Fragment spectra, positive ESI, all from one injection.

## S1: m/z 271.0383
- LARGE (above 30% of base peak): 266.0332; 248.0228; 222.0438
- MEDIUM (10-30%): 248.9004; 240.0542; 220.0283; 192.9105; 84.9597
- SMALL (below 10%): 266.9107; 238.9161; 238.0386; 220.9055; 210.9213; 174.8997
Likely metal adduct ion. Retention 2.2 min.

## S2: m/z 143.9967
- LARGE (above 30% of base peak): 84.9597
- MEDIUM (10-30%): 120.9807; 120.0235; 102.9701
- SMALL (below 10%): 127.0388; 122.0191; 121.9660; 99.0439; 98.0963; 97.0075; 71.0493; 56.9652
Likely inorganic or metal-containing ion. Retention 2.2 min.

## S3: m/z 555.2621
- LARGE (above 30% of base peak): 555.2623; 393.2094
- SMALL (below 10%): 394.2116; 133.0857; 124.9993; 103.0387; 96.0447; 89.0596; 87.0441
Ion C22H44NaO14+, likely [M+Na]+ of C22H44O14; structure open. Retention 2.3 min.
Assigned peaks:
- 87.0441 C4H7O2+
- 89.0596 C4H9O2+
- 393.2094 C16H34NaO9+ (C6H10O5 lost)
- 555.2623 C22H44NaO14+ precursor
Candidates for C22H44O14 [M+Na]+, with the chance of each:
- OCCOCCOCCOCCOCCOCCOCCOCCOC1OC(CO)C(O)C(O)C1O (in silico): 0.18
- not listed: 0.82

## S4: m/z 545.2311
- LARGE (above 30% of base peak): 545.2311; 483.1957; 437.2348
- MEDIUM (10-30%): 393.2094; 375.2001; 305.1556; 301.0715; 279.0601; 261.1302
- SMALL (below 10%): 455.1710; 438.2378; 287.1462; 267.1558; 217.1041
Formula candidates: C28H37N2O7S+, score 0.11. Retention 2.2 min.

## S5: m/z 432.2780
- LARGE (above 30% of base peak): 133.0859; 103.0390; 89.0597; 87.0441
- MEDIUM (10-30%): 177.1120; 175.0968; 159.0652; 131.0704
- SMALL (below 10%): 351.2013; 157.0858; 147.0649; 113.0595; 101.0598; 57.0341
Tentatively Nonaethylene glycol, OCCOCCOCCOCCOCCOCCOCCOCCOCCO (C18H38O10, [M+NH4]+). Likely class: Organooxygen compounds. Retention 2.2 min.
Assigned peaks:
- 57.0341 C3H5O+
- 87.0441 C4H7O2+
- 89.0597 C4H9O2+
- 101.0598 C5H9O2+
- 103.0390 C4H7O3+
- 113.0595 C6H9O2+
- 131.0704 C6H11O3+
- 147.0649 C6H11O4+
- 157.0858 C8H13O3+
- 159.0652 C7H11O4+
- 175.0968 C8H15O4+
- 177.1120 C8H17O4+
- 351.2013 C16H31O8+ (C2H11NO2 lost)
Candidates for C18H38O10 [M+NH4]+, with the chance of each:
- Nonaethylene glycol, OCCOCCOCCOCCOCCOCCOCCOCCOCCO: 0.59
- CCOC(O)COCCOCCOCCOCCOCCOCCOCCO: 0.04
- not listed: 0.37

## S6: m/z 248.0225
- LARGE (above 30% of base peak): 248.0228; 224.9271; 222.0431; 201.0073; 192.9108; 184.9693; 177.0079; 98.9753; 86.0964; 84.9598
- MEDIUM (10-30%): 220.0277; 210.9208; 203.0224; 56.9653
Probably not a sample metabolite as such: calcium adduct ion, CaC7H13N2O3Cl+. Retention 2.2 min.

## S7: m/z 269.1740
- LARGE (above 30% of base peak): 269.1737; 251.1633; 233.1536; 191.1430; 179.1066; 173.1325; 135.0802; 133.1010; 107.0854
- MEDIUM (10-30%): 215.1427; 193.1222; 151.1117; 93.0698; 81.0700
Precursor loses H2O to 251.1633, 2 H2O to 233.1536, 3 H2O to 215.1427. Low-mass fragments fit 107.0854 C8H11+, 93.0698 C7H9+, 81.0700 C6H9+. Retention 2.2 min.

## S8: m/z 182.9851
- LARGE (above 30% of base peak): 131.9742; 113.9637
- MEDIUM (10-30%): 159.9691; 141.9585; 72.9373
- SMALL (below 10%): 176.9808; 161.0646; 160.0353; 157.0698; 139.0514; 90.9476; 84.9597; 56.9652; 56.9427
Likely inorganic or metal-containing ion. Retention 2.2 min.

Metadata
Organism or sample type: Homo sapiens
Acquired on: Q Exactive
Study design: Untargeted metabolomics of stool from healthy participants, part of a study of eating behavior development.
Method: C18 RP-UHPLC, Q Exactive, positive mode
Clinical group: healthy
Material: stool
Extract: ethanol-water (9:1)
Data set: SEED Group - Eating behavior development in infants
Tags: Metabolomics
